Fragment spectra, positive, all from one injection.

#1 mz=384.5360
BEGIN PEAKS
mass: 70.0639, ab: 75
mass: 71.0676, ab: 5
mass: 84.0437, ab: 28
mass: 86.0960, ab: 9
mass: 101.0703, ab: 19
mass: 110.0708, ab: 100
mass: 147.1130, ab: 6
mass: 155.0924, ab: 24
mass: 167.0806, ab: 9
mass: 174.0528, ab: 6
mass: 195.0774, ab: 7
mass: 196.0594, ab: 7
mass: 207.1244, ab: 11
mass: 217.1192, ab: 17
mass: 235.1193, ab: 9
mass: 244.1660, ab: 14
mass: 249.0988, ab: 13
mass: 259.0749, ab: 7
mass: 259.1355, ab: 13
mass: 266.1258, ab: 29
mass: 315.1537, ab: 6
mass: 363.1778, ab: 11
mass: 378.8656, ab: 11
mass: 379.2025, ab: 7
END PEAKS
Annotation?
By mass alone: 155.0924 C6H11N4O+, 147.1130 C6H15N2O2+, 110.0708 C5H8N3+, 86.0960 C5H12N+. Often a marker: 110.0708 (histidine immonium); isomers are possible. No formula scored well. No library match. tR 205 s.

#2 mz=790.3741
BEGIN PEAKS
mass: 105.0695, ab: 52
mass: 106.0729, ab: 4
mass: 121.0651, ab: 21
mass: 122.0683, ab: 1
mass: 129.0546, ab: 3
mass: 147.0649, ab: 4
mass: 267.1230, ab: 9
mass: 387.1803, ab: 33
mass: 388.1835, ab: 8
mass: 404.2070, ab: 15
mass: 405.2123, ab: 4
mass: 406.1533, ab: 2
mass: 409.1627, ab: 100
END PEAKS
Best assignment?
By mass alone: 121.0651 C8H9O+, 105.0695 C8H9+. No formula scored well. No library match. tR 549 s.

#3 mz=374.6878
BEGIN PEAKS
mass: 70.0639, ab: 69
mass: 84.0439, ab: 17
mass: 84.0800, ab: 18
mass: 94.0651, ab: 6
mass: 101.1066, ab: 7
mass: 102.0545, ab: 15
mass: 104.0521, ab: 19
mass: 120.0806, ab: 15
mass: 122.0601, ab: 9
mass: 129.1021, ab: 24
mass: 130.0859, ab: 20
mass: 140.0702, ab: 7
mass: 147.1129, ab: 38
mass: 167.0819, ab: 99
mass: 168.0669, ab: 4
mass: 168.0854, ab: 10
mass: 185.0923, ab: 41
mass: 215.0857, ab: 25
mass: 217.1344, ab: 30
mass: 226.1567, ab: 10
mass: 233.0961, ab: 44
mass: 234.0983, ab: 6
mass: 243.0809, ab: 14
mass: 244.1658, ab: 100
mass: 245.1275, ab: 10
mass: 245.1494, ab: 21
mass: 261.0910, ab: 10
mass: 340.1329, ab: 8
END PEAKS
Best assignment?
By mass alone: 147.1129 C6H15N2O2+, 140.0702 C7H10NO2+, 130.0859 C6H12NO2+, 129.1021 C6H13N2O+, 122.0601 C7H8NO+, 120.0806 C8H10N+, 102.0545 C4H8NO2+, 94.0651 C6H8N+, 84.0439 C4H6NO+. Often a marker: 84.0439 (glutamate or glutamine fragment); isomers are possible. No formula scored well. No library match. tR 272 s.

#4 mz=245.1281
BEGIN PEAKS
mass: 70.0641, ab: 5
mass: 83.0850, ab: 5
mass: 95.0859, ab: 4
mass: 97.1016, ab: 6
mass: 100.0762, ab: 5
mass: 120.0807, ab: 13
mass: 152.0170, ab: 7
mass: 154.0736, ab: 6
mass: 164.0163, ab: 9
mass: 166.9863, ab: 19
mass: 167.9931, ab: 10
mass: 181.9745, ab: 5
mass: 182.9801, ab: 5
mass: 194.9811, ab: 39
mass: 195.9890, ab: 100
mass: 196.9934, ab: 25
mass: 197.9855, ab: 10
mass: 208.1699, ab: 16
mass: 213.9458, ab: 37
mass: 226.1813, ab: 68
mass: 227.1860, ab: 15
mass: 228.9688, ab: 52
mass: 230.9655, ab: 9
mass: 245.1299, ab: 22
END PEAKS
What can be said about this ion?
Tentative composition C14H17N2O2+. This spectrum alone may not be enough to confirm it. Much of the strong signal is not assigned to this ion. tR 461 s.

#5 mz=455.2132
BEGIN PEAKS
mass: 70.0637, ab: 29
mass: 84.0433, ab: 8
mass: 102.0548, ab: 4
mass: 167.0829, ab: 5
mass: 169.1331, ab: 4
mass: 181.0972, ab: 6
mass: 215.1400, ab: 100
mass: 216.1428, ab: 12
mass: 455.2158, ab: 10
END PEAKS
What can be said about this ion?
Tentative composition C20H31N4O8+. This ion alone may not settle the call. tR 177 s.

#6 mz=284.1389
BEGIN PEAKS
mass: 130.0651, ab: 100, assignment: C9H8N+
mass: 131.0681, ab: 11
mass: 132.0815, ab: 4
mass: 170.0608, ab: 7, assignment: C11H8NO+
mass: 267.1149, ab: 6
mass: 284.1405, ab: 29, assignment: precursor
END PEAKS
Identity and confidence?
[M+H]+ of C16H17N3O2; probably cyclo(L-Trp-L-Pro), O=C1NC(Cc2c[nH]c3ccccc23)C(=O)N2CCCC12 or a near isomer. tR 283 s.
Chance of each structure for C16H17N3O2 [M+H]+: cyclo(L-Trp-L-Pro), O=C1NC(Cc2c[nH]c3ccccc23)C(=O)N2CCCC12: 79%; not listed: 21%

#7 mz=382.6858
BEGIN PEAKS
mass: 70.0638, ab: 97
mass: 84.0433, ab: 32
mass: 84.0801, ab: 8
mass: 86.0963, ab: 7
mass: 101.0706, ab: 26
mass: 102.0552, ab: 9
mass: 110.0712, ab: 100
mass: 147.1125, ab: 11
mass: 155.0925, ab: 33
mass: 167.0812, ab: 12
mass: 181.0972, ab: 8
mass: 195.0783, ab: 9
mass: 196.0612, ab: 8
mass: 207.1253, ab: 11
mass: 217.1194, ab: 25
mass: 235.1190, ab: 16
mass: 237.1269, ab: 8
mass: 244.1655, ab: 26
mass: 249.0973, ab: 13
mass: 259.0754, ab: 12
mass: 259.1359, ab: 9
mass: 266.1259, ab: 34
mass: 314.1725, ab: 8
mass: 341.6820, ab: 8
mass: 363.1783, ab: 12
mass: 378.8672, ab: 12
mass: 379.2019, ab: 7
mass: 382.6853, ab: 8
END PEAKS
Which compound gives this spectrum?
By mass alone: 167.0812 C8H11N2O2+, 155.0925 C6H11N4O+, 147.1125 C6H15N2O2+, 110.0712 C5H8N3+, 102.0552 C4H8NO2+, 101.0706 C4H9N2O+, 86.0963 C5H12N+. Often a marker: 110.0712 (histidine immonium); isomers are possible. No formula scored well. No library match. tR 206 s.

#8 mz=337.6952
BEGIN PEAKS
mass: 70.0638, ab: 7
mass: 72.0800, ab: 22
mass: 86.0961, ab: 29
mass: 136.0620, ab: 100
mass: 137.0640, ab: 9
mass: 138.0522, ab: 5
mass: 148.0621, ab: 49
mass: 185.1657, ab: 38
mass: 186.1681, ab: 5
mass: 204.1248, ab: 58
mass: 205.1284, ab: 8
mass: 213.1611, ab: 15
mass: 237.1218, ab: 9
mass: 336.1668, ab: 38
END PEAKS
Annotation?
By mass alone: 136.0620 C5H6N5+, 86.0961 C5H12N+. Often a marker: 136.0620 (protonated adenine), 86.0961 (leucine or isoleucine immonium); isomers are possible. No formula scored well. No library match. tR 274 s.

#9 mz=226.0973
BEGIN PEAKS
mass: 83.0596, ab: 36, assignment: C4H7N2+
mass: 109.0393, ab: 35, assignment: C5H5N2O+
mass: 116.0494, ab: 5, assignment: C8H6N+
mass: 127.0506, ab: 15
mass: 144.0450, ab: 72, assignment: C9H6NO+ loss of C4H6N2
mass: 145.0471, ab: 7
mass: 226.0984, ab: 100, assignment: precursor
END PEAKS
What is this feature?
Tentative composition C13H12N3O+. This spectrum alone may not be enough to confirm it. tR 229 s.

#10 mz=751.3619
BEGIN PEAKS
mass: 70.0638, ab: 21
mass: 72.0798, ab: 9, assignment: C4H10N+
mass: 120.0803, ab: 6, assignment: C8H10N+
mass: 136.0758, ab: 21, assignment: C8H10NO+
mass: 166.0866, ab: 15, assignment: C9H12NO2+
mass: 169.1337, ab: 23, assignment: C9H17N2O+
mass: 181.0972, ab: 5, assignment: C9H13N2O2+
mass: 197.1290, ab: 25, assignment: C10H17N2O2+
mass: 198.1329, ab: 4
mass: 209.0925, ab: 8, assignment: C10H13N2O3+
mass: 233.1288, ab: 23, assignment: C13H17N2O2+
mass: 261.1237, ab: 37, assignment: C14H17N2O3+
mass: 262.1265, ab: 4
mass: 263.1395, ab: 38, assignment: C14H19N2O3+
mass: 264.1426, ab: 8
mass: 265.1201, ab: 3, assignment: C14H13N6+
mass: 293.1129, ab: 3, assignment: C14H17N2O5+
mass: 298.1749, ab: 4, assignment: C14H24N3O4+
mass: 326.1720, ab: 27, assignment: C17H26O6+•
mass: 327.1755, ab: 5
mass: 342.1805, ab: 5, assignment: C19H24N3O3+
mass: 343.1957, ab: 4, assignment: C14H31O9+
mass: 360.1920, ab: 9, assignment: C19H26N3O4+
mass: 461.2374, ab: 3
mass: 489.2334, ab: 11, assignment: C24H33N4O7+
mass: 751.3646, ab: 100, assignment: precursor
END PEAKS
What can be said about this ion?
[M+H]+ of C38H50N6O10; probably CC(C)C(NC(=O)C1CCCN1C(=O)C(N)Cc1ccc(O)cc1)C(=O)NC(CCC(=O)O)C(=O)N1CCCC1C(=O)NC(Cc1ccccc1)C(=O)O or a near isomer. tR 342 s.
Chance of each structure for C38H50N6O10 [M+H]+: CC(C)C(NC(=O)C1CCCN1C(=O)C(N)Cc1ccc(O)cc1)C(=O)NC(CCC(=O)O)C(=O)N1CCCC1C(=O)NC(Cc1ccccc1)C(=O)O: 72%; CC(C)C(NC(=O)C(N)Cc1ccc(O)cc1)C(=O)N1CCCC1C(=O)NC(CCC(=O)O)C(=O)N1CCCC1C(=O)NC(Cc1ccccc1)C(=O)O: 4%; not listed: 24%

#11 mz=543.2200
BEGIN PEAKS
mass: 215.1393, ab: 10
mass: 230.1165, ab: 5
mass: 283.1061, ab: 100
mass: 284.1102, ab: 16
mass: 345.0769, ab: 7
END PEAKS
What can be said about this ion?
Tentative composition C28H32N4NaO6+. This ion alone may not settle the call. tR 74 s.

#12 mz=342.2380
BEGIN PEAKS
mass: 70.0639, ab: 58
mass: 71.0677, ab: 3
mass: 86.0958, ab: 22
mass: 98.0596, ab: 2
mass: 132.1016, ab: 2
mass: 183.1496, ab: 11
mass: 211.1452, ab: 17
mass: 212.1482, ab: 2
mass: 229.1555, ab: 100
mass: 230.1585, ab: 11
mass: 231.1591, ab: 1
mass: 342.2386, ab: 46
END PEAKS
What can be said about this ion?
Ion formula C17H32N3O4+; adduct and structure open. tR 260 s.

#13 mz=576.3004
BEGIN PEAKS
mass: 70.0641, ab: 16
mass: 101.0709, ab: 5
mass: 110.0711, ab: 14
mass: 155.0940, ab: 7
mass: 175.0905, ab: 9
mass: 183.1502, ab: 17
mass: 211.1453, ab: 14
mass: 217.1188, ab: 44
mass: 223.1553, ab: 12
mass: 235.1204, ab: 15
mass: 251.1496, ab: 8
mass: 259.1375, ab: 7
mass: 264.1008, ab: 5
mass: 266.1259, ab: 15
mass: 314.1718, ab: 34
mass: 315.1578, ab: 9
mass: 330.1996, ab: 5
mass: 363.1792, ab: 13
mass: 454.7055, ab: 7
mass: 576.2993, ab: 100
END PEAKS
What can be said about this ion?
By mass alone: 110.0711 C5H8N3+, 101.0709 C4H9N2O+. Often a marker: 110.0711 (histidine immonium); isomers are possible. No formula scored well. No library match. tR 240 s.

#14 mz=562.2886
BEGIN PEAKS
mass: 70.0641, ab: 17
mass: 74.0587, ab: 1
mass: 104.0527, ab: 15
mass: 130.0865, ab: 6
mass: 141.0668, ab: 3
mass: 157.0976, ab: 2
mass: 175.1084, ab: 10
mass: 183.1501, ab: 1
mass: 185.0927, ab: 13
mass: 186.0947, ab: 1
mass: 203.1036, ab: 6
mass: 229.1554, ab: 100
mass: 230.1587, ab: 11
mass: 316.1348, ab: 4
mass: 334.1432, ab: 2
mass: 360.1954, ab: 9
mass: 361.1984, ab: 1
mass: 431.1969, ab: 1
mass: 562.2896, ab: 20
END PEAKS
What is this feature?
C24H44N5O8S+; most likely C24H43N5O8S as [M+H]+. No structure assigned. tR 285 s.

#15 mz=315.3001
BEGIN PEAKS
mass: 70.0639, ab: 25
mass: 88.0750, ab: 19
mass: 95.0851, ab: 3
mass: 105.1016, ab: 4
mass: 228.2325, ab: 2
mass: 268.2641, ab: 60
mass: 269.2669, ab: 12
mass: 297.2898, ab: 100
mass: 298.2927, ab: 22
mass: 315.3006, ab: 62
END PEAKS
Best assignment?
C18H39N2O2+; most likely C18H38N2O2 as [M+H]+. No structure assigned. tR 601 s.

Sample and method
Source: Burkholderia
Instrument: impact
Sample: extract: ethyl acetate; strain: Burkholderia cenocepacia J2315; medium: LB; time: 48 h
Title: Burkholderia trimethoprim LB
